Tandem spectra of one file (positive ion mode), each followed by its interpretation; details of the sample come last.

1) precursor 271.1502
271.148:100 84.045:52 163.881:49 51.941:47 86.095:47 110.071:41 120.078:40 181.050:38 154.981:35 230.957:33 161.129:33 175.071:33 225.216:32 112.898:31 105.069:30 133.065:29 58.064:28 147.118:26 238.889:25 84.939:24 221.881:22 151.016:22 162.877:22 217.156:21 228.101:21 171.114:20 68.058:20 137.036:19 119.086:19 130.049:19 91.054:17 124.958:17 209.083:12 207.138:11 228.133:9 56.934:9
Low-mass fragments fit 119.086 C9H11+, 91.054 C7H7+, 86.095 C5H12N+, 84.045 C4H6NO+, 58.064 C3H8N+. Formula: undetermined. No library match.

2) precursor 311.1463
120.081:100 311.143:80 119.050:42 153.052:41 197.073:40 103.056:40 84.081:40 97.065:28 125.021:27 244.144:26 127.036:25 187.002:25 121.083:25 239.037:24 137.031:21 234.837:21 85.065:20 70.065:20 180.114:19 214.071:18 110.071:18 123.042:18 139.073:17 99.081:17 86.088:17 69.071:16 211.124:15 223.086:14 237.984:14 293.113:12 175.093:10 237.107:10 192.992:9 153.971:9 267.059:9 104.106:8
Low-mass fragments fit 120.081 C8H10N+, 104.106 C5H14NO+, 99.081 C6H11O+, 84.081 C5H10N+, 70.065 C4H8N+, 69.071 C5H9+. Formula: undetermined. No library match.

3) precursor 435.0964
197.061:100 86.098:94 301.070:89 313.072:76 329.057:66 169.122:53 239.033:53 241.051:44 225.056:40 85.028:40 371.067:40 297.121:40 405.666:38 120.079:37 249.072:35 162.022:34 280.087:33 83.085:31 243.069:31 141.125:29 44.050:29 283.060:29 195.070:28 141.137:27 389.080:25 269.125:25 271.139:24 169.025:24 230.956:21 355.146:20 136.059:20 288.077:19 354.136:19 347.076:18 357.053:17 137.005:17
Low-mass fragments fit 141.137 C8H17N2+, 85.028 C4H5O2+, 83.085 C6H11+, 44.050 C2H6N+. Formula: undetermined. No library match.

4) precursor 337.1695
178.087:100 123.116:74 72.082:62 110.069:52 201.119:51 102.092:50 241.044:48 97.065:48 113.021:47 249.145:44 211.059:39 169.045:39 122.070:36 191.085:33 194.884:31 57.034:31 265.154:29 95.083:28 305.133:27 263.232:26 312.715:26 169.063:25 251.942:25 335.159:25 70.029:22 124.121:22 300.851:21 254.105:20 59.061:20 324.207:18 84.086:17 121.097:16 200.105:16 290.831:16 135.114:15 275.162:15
Low-mass fragments fit 123.116 C9H15+, 72.082 C4H10N+, 70.029 C3H4NO+, 59.061 C2H7N2+, 57.034 C3H5O+. Formula: undetermined. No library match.

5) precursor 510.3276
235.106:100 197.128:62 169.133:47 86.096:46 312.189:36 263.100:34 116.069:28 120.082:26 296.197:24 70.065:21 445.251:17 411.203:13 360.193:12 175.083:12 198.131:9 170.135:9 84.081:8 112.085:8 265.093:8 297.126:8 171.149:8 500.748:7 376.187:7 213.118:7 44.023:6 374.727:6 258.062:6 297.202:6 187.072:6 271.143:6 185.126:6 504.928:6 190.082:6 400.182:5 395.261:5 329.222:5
Tentative composition C25H44N5O6+.
Candidates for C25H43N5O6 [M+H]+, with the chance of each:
CC(C)C(N)C(=O)NC(C(=O)NC(C(=O)N1CCCC1C(=O)N1CCCC1C(=O)O)C(C)C)C(C)C 7%
CC(C)C(NC(=O)C1CCCN1)C(=O)NC(C(=O)NC(C(=O)N1CCCC1C(=O)O)C(C)C)C(C)C (in silico) 3%
other 90%

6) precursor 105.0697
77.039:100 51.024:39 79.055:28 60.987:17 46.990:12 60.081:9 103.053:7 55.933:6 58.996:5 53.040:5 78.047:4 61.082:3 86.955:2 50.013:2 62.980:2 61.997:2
Neutral losses: C2H4 to 77.039. Low-mass fragments fit 79.055 C6H7+, 77.039 C6H5+, 51.024 C4H3+. Ranked ion formulas (unconfirmed): C8H9+, score 0.94. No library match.

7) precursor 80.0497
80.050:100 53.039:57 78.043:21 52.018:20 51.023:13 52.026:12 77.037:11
Neutral losses: HCN to 53.039, C2H4 to 52.018. [M+H]+ of C5H5N; a weak lead is Pyridine, c1ccncc1 or something close to it.
Candidates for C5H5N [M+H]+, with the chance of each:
Pyridine, c1ccncc1 36%
2-ethenylazete, C=CC1=CC=N1 9%
azafulvene, C=C1C=CC=N1 5%
other 50%

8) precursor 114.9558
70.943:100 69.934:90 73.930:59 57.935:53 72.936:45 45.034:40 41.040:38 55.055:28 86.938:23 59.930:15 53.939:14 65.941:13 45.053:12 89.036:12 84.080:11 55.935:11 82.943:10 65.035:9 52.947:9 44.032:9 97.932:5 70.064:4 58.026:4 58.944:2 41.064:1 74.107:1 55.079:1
Likely inorganic or metal-containing ion.

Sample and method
Organism: Homo sapiens
Instrument: 6545 Q-TOF LC/MS
Study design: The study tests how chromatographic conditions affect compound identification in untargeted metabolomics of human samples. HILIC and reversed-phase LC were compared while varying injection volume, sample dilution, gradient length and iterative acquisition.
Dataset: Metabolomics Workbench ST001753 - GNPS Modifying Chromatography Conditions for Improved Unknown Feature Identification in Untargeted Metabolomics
